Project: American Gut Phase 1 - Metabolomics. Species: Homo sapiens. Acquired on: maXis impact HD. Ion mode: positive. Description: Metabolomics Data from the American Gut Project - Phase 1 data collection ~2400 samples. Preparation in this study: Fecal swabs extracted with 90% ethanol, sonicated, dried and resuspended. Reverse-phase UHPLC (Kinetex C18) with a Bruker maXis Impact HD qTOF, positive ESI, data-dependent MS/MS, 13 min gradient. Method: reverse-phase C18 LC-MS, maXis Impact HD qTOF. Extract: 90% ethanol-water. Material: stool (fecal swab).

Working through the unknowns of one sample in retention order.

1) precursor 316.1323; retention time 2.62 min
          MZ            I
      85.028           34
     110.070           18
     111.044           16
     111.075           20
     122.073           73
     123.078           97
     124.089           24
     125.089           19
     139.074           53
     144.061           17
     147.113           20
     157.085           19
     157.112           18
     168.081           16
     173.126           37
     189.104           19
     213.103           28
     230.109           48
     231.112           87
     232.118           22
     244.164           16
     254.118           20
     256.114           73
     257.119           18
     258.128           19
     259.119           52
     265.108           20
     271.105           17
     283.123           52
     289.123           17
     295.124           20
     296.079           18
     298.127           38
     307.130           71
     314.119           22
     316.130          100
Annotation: Low-mass fragments fit 111.044 C6H7O2+, 85.028 C4H5O2+. Formula: undetermined. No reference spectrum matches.

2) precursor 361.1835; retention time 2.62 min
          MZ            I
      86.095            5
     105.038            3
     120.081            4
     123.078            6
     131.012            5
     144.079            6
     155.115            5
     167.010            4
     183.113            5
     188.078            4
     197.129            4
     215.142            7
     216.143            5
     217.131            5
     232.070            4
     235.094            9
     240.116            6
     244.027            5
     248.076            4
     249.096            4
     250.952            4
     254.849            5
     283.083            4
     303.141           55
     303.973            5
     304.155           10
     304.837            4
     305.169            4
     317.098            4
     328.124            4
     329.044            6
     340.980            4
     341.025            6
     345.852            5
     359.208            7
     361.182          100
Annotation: [M+Na]+ of C16H26N4O4, probably Torbafylline, CCOCn1cnc2c1c(=O)n(CCCCC(C)(C)O)c(=O)n2C.
Possible structures for C16H26N4O4 [M+Na]+ (probability): Torbafylline, CCOCn1cnc2c1c(=O)n(CCCCC(C)(C)O)c(=O)n2C 0.83 | none of these 0.17

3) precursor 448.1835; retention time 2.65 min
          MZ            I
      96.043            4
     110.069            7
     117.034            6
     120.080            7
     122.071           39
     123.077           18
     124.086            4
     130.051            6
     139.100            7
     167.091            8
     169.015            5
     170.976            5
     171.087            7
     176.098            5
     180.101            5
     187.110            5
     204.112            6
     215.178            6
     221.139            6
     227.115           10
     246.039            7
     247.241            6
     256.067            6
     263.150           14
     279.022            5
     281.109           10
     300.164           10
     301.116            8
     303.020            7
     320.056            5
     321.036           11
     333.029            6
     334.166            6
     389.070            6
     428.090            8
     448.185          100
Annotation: Low-mass fragments fit 124.086 C6H10N3+, 122.071 C6H8N3+, 120.080 C8H10N+. Often a marker: 120.080 (phenylalanine immonium); isomers are possible. Formula: undetermined. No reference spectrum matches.

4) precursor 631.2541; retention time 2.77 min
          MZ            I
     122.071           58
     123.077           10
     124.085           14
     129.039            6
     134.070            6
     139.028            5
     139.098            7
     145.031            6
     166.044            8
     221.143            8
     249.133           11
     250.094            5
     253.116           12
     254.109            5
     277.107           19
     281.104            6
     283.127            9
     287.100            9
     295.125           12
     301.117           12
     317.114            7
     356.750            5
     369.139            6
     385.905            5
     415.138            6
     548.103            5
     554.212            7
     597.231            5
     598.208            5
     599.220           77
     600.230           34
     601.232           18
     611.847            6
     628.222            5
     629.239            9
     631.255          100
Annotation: Low-mass fragments fit 134.070 C7H8N3+, 122.071 C6H8N3+. Formula: undetermined. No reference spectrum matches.

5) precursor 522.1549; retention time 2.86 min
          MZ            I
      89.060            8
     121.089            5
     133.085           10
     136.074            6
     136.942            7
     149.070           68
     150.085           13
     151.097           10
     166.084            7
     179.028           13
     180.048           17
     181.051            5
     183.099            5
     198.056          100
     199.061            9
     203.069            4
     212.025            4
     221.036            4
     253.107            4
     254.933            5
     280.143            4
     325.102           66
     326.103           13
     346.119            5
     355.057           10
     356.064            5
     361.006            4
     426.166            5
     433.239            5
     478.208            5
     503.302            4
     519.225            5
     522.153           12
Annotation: Ion formula probably C23H28N3O9S+.

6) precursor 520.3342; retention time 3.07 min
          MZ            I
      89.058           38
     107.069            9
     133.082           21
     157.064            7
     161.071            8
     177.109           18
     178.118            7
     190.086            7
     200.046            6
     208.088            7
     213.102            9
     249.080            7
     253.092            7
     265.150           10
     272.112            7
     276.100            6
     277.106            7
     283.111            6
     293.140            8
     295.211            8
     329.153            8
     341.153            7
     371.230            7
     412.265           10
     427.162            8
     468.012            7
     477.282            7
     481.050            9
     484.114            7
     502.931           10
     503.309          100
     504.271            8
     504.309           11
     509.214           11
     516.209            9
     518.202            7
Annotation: Formula: undetermined. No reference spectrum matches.

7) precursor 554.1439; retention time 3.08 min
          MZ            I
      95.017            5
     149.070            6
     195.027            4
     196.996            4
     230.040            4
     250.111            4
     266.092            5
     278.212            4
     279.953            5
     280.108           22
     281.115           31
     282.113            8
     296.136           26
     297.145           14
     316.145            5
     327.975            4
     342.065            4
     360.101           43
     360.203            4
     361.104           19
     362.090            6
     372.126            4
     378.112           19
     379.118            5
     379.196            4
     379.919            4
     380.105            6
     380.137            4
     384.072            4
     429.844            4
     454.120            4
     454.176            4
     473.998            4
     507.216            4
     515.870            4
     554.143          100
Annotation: Mass differences fit C6H8O6 to 378.112. C23H28N3O11S+; most likely C23H27N3O11S as [M+H]+. No structure assigned.

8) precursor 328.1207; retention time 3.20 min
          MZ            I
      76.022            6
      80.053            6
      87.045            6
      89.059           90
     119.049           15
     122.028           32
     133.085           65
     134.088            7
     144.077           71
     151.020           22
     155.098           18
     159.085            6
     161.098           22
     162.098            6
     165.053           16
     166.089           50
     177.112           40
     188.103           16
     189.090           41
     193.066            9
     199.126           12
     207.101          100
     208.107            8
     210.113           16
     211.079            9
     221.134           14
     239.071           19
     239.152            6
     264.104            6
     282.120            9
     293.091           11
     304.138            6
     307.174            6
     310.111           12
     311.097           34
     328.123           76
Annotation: Mass differences fit H2O to 310.111. Low-mass fragments fit 89.059 C4H9O2+. Often a marker: 89.059 (polyethylene glycol unit); isomers are possible. Formula: undetermined. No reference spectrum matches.

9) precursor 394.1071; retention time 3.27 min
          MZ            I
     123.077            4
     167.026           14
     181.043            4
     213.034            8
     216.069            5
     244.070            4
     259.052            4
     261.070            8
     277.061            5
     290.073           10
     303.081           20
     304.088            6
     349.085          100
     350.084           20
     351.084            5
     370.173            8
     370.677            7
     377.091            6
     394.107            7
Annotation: Mass differences fit CH3NO to 349.085. Ion formula probably C17H20N3O6S+.

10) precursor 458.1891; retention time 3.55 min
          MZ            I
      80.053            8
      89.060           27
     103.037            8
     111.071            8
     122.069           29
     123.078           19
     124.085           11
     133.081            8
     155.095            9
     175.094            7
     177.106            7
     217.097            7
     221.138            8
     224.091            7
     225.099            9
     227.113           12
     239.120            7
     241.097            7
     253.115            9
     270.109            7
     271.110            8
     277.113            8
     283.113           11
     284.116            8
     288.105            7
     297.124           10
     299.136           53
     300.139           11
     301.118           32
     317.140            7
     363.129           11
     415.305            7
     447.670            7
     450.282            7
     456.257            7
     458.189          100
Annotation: Low-mass fragments fit 89.060 C4H9O2+. Often a marker: 89.060 (polyethylene glycol unit); isomers are possible. Formula: undetermined. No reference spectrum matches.

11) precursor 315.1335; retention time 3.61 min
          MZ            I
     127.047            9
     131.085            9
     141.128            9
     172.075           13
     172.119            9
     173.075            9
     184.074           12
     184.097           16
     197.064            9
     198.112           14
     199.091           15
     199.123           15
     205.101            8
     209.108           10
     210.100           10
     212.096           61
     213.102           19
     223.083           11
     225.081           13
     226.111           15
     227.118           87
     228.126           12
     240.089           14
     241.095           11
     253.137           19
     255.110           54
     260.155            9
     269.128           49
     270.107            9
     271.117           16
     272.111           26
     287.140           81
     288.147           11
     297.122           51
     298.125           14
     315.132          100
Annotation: Mass differences fit H2O to 297.122, CH2O2 to 269.128. C17H19N2O4+; most likely C17H18N2O4 as [M+H]+. No structure assigned.

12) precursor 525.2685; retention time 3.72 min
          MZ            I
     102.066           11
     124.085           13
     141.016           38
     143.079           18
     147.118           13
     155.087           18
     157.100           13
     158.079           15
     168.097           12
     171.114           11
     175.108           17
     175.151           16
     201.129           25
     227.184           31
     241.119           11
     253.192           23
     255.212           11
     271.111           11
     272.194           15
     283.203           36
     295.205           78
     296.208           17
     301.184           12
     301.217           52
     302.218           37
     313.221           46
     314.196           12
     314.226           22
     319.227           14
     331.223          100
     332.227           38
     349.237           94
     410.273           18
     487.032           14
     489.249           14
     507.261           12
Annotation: Mass differences fit 2 H2O to 489.249, C6H8O6 to 349.237. Ion formula probably C27H41O10+. This scan alone may not settle the call.

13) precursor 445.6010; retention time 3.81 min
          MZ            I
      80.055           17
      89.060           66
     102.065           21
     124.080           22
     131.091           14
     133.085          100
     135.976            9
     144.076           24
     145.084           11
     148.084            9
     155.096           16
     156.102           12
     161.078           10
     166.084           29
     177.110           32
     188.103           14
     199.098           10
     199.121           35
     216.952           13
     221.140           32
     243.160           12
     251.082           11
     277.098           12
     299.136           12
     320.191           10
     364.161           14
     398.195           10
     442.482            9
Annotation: Low-mass fragments fit 156.102 C8H14NO2+, 144.076 C5H10N3O2+, 102.065 C3H8N3O+, 89.060 C4H9O2+. Often a marker: 89.060 (polyethylene glycol unit); isomers are possible. Formula: undetermined. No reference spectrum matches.

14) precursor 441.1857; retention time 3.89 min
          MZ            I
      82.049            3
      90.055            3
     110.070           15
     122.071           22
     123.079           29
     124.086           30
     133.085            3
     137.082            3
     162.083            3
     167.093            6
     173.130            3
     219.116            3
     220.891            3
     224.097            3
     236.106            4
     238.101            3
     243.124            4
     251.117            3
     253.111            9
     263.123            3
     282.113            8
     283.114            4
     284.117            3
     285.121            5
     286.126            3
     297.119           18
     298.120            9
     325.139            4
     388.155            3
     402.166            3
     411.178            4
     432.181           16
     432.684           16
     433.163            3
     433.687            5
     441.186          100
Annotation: Low-mass fragments fit 110.070 C5H8N3+, 90.055 C3H8NO2+. Often a marker: 110.070 (histidine immonium); isomers are possible. Formula: undetermined. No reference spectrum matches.

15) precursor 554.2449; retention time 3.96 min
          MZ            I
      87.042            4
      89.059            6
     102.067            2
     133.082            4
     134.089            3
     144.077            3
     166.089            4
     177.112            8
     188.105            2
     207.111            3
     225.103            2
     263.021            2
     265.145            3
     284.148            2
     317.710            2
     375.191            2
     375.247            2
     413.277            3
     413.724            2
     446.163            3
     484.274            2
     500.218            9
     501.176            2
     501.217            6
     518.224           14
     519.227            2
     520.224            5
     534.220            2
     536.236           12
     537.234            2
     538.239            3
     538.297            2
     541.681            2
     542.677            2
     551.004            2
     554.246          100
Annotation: Mass differences fit H2O to 536.236, 2 H2O to 518.224. Low-mass fragments fit 89.059 C4H9O2+. Often a marker: 89.059 (polyethylene glycol unit); isomers are possible. Formula: undetermined. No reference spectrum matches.

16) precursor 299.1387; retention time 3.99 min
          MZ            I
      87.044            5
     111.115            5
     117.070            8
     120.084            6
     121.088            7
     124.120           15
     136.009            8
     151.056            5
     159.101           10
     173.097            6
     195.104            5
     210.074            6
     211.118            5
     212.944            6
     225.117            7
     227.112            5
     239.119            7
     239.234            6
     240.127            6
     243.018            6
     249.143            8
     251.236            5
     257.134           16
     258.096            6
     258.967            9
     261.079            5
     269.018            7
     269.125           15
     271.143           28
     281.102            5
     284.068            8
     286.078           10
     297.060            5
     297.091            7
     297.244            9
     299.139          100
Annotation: Mass differences fit CO to 271.143. Ion formula probably C17H19N2O3+.
